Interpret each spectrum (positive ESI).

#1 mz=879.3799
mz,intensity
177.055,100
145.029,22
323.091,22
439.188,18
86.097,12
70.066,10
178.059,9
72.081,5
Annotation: Low-mass fragments fit 86.097 C5H12N+, 72.081 C4H10N+, 70.066 C4H8N+. No confident formula. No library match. RT 211 s.

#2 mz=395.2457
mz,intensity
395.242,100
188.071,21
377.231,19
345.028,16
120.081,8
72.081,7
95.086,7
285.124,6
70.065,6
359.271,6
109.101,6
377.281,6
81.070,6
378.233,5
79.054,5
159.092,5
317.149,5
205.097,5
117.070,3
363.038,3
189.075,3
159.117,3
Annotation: Low-mass fragments fit 159.117 C12H15+, 120.081 C8H10N+, 117.070 C9H9+, 109.101 C8H13+, 95.086 C7H11+, 81.070 C6H9+, 79.054 C6H7+, 72.081 C4H10N+, 70.065 C4H8N+. Often a marker: 120.081 (phenylalanine immonium), 70.065 (proline immonium); isomers are possible. No confident formula. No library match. RT 212 s.

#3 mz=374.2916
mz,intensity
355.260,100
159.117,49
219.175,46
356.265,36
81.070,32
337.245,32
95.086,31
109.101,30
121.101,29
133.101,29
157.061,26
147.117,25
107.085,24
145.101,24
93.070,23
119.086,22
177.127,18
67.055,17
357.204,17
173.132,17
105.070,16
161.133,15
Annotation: Tentative composition C20H40NO5+. This scan alone may not settle the call. RT 216 s.
Fragment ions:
177.127: C12H17O+
173.132: C13H17+
161.133: C12H17+
159.117: C12H15+
147.117: C11H15+
145.101: C11H13+
133.101: C10H13+
121.101: C9H13+
119.086: C9H11+
109.101: C8H13+
107.085: C8H11+
105.070: C8H9+
95.086: C7H11+
93.070: C7H9+
81.070: C6H9+
67.055: C5H7+

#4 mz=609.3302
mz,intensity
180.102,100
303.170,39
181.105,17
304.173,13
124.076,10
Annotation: C33H45N4O7+; most likely C33H44N4O7 as [M+H]+. No structure assigned. Class: Tetrapyrroles and derivatives. RT 213 s.
Chance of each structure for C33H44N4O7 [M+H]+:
CCC1=C(C)C(Cc2[nH]c(Cc3[nH]c(CC4NC(=O)C(C)=C4CCO)c(C)c3CCC(=O)O)c(CCC(=O)O)c2C)NC1=O: 0.30
CC=C1C(=O)NC(Cc2[nH]c(Cc3[nH]c(=CC4NC(=O)C(C)C4CC)c(=CO)c3CCC(=O)O)c(CCC(=O)O)c2C)C1C: 0.04
CCC1C(=O)NC(Cc2[nH]c(Cc3[nH]c(C=C4NC(=O)C(C)C4CC)c(C)c3CCC(=O)O)c(CCC(=O)O)c2C)C1=CO: 0.04
none of these: 0.62
Fragment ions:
303.170: C17H23N2O3+
180.102: C10H14NO2+
124.076: C7H10NO+

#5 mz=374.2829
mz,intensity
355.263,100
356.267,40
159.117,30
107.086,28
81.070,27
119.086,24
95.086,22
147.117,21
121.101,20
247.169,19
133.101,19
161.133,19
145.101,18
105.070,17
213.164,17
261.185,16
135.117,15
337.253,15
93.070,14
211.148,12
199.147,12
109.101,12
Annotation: Low-mass fragments fit 161.133 C12H17+, 159.117 C12H15+, 147.117 C11H15+, 145.101 C11H13+, 135.117 C10H15+, 133.101 C10H13+, 121.101 C9H13+, 119.086 C9H11+, 109.101 C8H13+, 107.086 C8H11+, 105.070 C8H9+, 95.086 C7H11+, 93.070 C7H9+, 81.070 C6H9+. No confident formula. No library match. RT 213 s.

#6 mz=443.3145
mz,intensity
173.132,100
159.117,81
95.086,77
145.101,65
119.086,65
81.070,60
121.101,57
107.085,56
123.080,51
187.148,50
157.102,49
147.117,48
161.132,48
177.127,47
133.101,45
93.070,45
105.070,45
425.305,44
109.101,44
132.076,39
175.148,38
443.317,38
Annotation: Precursor loses H2O to 425.305. Low-mass fragments fit 173.132 C13H17+, 161.132 C12H17+, 159.117 C12H15+, 157.102 C12H13+, 147.117 C11H15+, 145.101 C11H13+, 133.101 C10H13+, 121.101 C9H13+, 119.086 C9H11+, 109.101 C8H13+, 107.085 C8H11+, 105.070 C8H9+, 95.086 C7H11+, 93.070 C7H9+, 81.070 C6H9+. No confident formula. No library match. RT 214 s.

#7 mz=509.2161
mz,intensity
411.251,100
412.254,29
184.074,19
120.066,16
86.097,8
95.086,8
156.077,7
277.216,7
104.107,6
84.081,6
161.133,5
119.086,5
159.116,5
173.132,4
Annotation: C24H38NaO8S+; most likely C24H38O8S as [M+Na]+. No structure assigned. Class: Steroids and steroid derivatives. This scan alone may not settle the call. RT 212 s.
Chance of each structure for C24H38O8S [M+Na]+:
CC(CCC(=O)O)C1CCC2C3C(O)CC4CC(OS(=O)(=O)O)CCC4(C)C3CC(=O)C12C (in silico): 0.12
CC(CCC(=O)O)C1CCC2C3C(OS(=O)(=O)O)CC4CC(=O)CCC4(C)C3CC(O)C12C: 0.11
CC(CCC(=O)O)C1CCC2C3C(=O)CC4CC(O)CCC4(C)C3CC(OS(=O)(=O)O)C12C (in silico): 0.03
none of these: 0.74
Fragment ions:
411.251: C24H36NaO4+ loss of H2O4S
277.216: C18H29O2+
184.074: C9H12O4+•
173.132: C13H17+
161.133: C12H17+
159.116: C12H15+
119.086: C9H11+
95.086: C7H11+

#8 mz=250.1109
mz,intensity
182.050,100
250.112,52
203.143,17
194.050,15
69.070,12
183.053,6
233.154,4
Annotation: Tentatively N-(3-methylbut-2-enyl)-2-methylsulfanyl-7H-purin-6-amine, CSc1nc(NCC=C(C)C)c2[nH]cnc2n1 (C11H15N5S, [M+H]+). RT 216 s.
Chance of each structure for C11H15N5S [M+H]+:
N-(3-methylbut-2-enyl)-2-methylsulfanyl-7H-purin-6-amine, CSc1nc(NCC=C(C)C)c2[nH]cnc2n1: 0.59
none of these: 0.41
Fragment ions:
250.112: precursor
194.050: C7H8N5S+ loss of C4H8
182.050: C6H8N5S+ loss of C5H8
69.070: C5H9+

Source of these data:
Organism: Mus musculus
Acquired on: Q Exactive
Preparation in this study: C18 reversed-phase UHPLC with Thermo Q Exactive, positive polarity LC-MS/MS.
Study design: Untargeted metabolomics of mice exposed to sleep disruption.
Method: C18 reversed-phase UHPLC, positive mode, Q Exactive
Strain: C57BL/6N
Treatment: sleep disruption (group not specified)
Study: ONR MouseStudy
MassIVE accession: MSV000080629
